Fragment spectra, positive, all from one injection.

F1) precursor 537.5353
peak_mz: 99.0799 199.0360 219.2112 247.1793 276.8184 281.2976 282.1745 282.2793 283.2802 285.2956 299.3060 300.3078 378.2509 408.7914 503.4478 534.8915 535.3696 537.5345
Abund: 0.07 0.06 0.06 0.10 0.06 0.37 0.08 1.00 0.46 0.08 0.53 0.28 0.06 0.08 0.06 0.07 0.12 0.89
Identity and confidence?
[M+H]+ of C34H68N2O2; a weak lead is N-[2-(hexadecanoylamino)ethyl]hexadecanamide, CCCCCCCCCCCCCCCC(=O)NCCNC(=O)CCCCCCCCCCCCCCC or something close to it. Likely class: Fatty Acyls. This scan alone may not settle the call. (p = 0.63). RT = 359 s.
Chance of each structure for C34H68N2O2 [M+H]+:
N-[2-(hexadecanoylamino)ethyl]hexadecanamide, CCCCCCCCCCCCCCCC(=O)NCCNC(=O)CCCCCCCCCCCCCCC 0.63
none of these 0.37

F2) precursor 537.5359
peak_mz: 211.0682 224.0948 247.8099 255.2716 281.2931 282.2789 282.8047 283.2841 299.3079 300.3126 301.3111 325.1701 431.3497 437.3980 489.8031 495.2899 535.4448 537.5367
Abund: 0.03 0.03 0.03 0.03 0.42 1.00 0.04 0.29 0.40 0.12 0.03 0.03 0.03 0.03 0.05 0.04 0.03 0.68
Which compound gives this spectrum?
Fragment formulas: 299.3079 C18H39N2O+, 282.2789 C18H36NO+, 281.2931 C18H37N2+. [M+H]+ of C34H68N2O2; a weak lead is N-[2-(hexadecanoylamino)ethyl]hexadecanamide, CCCCCCCCCCCCCCCC(=O)NCCNC(=O)CCCCCCCCCCCCCCC or something close to it. Likely class: Fatty Acyls. (p = 0.66). RT = 360 s.
Chance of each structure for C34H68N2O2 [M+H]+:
N-[2-(hexadecanoylamino)ethyl]hexadecanamide, CCCCCCCCCCCCCCCC(=O)NCCNC(=O)CCCCCCCCCCCCCCC 0.66
none of these 0.34

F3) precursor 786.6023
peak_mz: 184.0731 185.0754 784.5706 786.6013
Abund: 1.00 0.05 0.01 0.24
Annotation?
Tentative composition C44H85NO8P+. (p = 0.88). RT = 361 s

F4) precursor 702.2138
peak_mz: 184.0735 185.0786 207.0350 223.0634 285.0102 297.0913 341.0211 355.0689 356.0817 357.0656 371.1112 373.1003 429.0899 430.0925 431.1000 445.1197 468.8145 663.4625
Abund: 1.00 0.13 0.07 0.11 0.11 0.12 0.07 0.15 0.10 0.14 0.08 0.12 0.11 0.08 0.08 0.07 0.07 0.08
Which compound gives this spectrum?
Likely siloxane background ion. This scan alone may not settle the call. (p = 0.92). RT = 363 s

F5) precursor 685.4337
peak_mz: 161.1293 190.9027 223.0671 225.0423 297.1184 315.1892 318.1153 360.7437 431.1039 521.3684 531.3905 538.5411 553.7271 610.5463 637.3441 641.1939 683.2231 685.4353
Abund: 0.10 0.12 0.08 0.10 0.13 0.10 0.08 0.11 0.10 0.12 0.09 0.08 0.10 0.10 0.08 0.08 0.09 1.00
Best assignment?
Tentative composition C42H63NaO4P+. This ion alone may not settle the call. RT = 369 s

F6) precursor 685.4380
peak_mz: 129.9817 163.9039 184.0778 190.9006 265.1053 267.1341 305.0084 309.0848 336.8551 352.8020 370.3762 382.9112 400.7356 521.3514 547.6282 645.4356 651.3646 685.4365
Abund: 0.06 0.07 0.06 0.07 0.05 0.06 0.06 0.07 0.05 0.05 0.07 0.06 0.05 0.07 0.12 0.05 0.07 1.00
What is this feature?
The ion is C42H63NaO4P+. This ion alone may not settle the call. RT = 371 s

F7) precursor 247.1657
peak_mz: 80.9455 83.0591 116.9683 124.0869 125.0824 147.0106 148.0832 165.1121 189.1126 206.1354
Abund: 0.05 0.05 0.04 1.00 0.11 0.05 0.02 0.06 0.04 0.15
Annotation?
Fragment formulas: 165.1121 C8H13N4+, 125.0824 C5H9N4+, 124.0869 C6H10N3+, 83.0591 C4H7N2+. Tentative composition C12H19N6+. (p = 0.74). RT = 374 s

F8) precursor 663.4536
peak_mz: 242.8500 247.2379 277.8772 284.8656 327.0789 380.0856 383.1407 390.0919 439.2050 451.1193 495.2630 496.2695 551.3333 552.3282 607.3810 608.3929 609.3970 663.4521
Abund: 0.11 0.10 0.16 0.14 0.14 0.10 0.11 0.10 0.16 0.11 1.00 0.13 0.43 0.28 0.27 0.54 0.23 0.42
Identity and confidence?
Assigned ions: 551.3333 C34H48O4P+, 495.2630 C30H40O4P+, 439.2050 C26H32O4P+, 383.1407 C22H24O4P+. [M+H]+ of C42H63O4P; a weak lead is Tris(2,4-di-tert-butylphenyl)phosphate, CC(C)(C)c1ccc(OP(=O)(Oc2ccc(C(C)(C)C)cc2C(C)(C)C)Oc2ccc(C(C)(C)C)cc2C(C)(C)C)c(C(C)(C)C)c1 or something close to it. (p = 0.56). RT = 374 s.
Chance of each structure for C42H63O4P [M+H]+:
Tris(2,4-di-tert-butylphenyl)phosphate, CC(C)(C)c1ccc(OP(=O)(Oc2ccc(C(C)(C)C)cc2C(C)(C)C)Oc2ccc(C(C)(C)C)cc2C(C)(C)C)c(C(C)(C)C)c1 0.45
tris(2,6-ditert-butylphenyl) phosphate, CC(C)(C)c1cccc(C(C)(C)C)c1OP(=O)(Oc1c(C(C)(C)C)cccc1C(C)(C)C)Oc1c(C(C)(C)C)cccc1C(C)(C)C 0.06
none of these 0.49

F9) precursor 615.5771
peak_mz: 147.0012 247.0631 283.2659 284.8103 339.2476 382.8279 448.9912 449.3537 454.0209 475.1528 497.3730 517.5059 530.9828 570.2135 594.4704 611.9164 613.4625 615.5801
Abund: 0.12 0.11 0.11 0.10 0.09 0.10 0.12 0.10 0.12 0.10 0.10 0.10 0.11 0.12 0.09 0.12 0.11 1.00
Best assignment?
Tentative composition C38H76N2NaO2+. This ion alone may not settle the call. RT = 374 s

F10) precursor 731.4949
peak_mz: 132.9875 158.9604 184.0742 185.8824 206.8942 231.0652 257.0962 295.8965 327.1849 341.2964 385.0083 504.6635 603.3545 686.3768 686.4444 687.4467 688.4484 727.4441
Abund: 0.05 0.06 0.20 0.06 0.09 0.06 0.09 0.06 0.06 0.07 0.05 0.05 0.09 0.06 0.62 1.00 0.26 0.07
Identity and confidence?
Tentative composition C41H73NaO7P+. This ion alone may not settle the call. Some main peaks are unassigned, so the spectrum may be mixed. RT = 378 s

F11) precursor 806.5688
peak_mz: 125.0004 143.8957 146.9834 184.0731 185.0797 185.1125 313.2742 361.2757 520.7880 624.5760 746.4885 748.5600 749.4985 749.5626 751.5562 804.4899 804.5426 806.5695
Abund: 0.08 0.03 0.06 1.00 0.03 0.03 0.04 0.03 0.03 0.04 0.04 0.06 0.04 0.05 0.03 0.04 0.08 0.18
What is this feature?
Ion C46H81NO8P+, likely [M+H]+ of C46H80NO8P; structure open. This scan alone may not settle the call. (p = 0.82). RT = 380 s

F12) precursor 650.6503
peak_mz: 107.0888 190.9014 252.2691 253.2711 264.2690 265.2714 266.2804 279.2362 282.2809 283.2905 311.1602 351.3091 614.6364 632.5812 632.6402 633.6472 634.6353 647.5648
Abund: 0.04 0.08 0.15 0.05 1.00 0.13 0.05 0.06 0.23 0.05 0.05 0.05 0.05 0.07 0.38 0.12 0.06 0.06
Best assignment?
Neutral losses: H2O to 632.6402. Fragments: 632.6402 C42H82NO2+, 282.2809 C18H36NO+, 264.2690 C18H34N+, 252.2691 C17H34N+. Probably Cer 42:1;O2, C42H83NO3, as [M+H]+. (p = 0.74). RT = 383 s

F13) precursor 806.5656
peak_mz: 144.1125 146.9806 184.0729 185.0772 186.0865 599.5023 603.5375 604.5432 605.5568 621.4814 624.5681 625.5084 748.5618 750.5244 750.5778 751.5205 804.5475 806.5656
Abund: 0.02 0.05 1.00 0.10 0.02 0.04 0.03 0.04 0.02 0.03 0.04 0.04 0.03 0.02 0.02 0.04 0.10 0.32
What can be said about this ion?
Ion C46H81NO8P+, likely [M+H]+ of C46H80NO8P; structure open. This scan alone may not settle the call. (p = 0.82). RT = 384 s

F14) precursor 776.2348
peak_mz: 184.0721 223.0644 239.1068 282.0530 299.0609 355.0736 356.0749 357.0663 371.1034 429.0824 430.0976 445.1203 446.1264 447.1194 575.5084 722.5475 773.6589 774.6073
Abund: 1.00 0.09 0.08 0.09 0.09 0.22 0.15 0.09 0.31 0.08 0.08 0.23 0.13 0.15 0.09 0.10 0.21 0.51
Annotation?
Likely siloxane background ion. This scan alone may not settle the call. (p = 0.92). RT = 385 s

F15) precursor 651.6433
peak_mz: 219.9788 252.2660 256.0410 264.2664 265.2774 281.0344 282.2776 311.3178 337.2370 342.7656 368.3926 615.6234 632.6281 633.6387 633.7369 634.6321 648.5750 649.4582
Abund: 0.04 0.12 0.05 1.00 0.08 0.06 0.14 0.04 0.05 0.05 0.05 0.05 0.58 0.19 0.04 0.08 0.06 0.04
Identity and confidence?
Tentatively the lipid Cer 42:1;O2 (C42H83NO3, [M+H]+). The selected precursor is its M+1 isotope peak. (p = 0.66). RT = 389 s

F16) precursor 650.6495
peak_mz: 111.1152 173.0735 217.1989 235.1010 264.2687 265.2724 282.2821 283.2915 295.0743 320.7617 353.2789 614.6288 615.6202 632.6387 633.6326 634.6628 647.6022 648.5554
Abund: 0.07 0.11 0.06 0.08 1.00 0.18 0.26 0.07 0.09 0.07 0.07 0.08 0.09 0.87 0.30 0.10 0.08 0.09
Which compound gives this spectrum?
Neutral losses: H2O to 632.6387. Main product ions: 632.6387 C42H82NO2+, 614.6288 C42H80NO+, 282.2821 C18H36NO+, 264.2687 C18H34N+, 111.1152 C8H15+. Probably Cer 42:1;O2, C42H83NO3, as [M+H]+. (p = 0.74). RT = 391 s

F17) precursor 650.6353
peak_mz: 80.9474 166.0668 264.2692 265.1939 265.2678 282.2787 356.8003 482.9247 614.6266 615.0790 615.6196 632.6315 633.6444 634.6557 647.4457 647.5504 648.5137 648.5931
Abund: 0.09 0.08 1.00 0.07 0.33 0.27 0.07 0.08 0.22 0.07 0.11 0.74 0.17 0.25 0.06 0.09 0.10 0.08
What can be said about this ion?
Tentative composition C42H82NO3+. The selected precursor is its M+2 isotope peak. RT = 396 s

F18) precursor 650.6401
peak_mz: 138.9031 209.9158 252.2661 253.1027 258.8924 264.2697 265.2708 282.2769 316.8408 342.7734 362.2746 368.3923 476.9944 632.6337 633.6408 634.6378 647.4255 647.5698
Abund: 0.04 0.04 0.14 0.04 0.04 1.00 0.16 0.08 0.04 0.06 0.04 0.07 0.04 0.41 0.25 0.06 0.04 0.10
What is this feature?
Neutral losses: H2O to 632.6337. Fragments: 632.6337 C42H82NO2+, 368.3923 C24H50NO+, 282.2769 C18H36NO+, 264.2697 C18H34N+, 252.2661 C17H34N+. Ion C42H84NO3+, likely [M+H]+ of C42H83NO3; structure open. Likely class: Sphingolipids. (p = 0.91). RT = 398 s

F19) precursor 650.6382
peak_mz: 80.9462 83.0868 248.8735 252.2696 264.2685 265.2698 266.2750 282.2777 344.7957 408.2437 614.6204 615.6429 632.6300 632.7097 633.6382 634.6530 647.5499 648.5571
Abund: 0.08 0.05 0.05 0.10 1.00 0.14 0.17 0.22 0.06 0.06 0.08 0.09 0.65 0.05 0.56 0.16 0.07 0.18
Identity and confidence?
Neutral losses: H2O to 632.6300. Peaks explained: 632.6300 C42H82NO2+, 614.6204 C42H80NO+, 282.2777 C18H36NO+, 264.2685 C18H34N+, 252.2696 C17H34N+, 83.0868 C6H11+. Tentatively the lipid Cer 42:1;O2 (C42H83NO3, [M+H]+). (p = 0.56). RT = 398 s

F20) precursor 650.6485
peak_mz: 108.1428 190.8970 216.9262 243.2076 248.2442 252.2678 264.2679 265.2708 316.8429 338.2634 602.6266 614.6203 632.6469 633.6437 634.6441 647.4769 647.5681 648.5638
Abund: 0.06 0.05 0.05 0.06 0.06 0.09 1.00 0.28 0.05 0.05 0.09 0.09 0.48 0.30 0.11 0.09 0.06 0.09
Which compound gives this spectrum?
Assigned ions: 614.6203 C42H80NO+, 602.6266 C41H80NO+, 264.2679 C18H34N+, 252.2678 C17H34N+. Probably Cer 42:1;O2, C42H83NO3, as [M+H]+. (p = 0.74). RT = 399 s

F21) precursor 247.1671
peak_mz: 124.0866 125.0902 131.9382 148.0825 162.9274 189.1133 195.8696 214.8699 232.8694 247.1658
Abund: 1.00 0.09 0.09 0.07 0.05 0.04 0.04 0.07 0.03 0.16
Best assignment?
Tentative composition C12H19N6+. This scan alone may not settle the call. (p = 0.90). RT = 418 s

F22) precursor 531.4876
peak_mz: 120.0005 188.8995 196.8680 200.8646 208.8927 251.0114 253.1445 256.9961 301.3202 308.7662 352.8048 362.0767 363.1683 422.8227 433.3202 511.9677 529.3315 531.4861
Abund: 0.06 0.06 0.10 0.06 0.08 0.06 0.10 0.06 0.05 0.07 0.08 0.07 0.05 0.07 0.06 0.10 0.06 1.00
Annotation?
The ion is C32H64N2NaO2+. This ion alone may not settle the call. RT = 423 s

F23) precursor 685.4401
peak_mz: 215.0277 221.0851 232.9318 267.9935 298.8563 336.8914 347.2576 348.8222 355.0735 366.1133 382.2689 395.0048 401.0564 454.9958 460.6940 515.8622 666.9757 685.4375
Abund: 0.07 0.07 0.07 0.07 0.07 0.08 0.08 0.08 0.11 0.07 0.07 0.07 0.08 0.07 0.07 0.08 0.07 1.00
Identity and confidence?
Likely siloxane background ion. This scan alone may not settle the call. (p = 0.85). RT = 426 s

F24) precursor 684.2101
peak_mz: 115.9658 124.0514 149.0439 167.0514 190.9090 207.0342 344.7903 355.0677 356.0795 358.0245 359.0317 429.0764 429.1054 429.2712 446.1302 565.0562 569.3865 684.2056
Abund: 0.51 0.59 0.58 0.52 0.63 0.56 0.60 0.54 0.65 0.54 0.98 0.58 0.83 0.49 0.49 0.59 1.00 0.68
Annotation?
Likely siloxane background ion. This scan alone may not settle the call. (p = 0.83). RT = 429 s

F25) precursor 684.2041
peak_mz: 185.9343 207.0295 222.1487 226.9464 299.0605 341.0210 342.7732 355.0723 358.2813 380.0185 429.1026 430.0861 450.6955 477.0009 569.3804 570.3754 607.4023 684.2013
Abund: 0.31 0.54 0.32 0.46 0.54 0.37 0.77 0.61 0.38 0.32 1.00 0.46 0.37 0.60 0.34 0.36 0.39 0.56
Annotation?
Likely siloxane background ion. This scan alone may not settle the call. (p = 0.93). RT = 430 s

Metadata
Species: Homo sapiens
Instrument: maXis
Preparation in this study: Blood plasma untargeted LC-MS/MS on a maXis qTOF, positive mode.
Method: LC-MS/MS positive mode maXis
Treatment: probe drugs (omeprazole, dextromethorphan, caffeine, midazolam)
Material: blood plasma
Time: 240 min after dosing
Clinical group: after antibiotics
Study: INN - Drug Metabolism Blood
Repository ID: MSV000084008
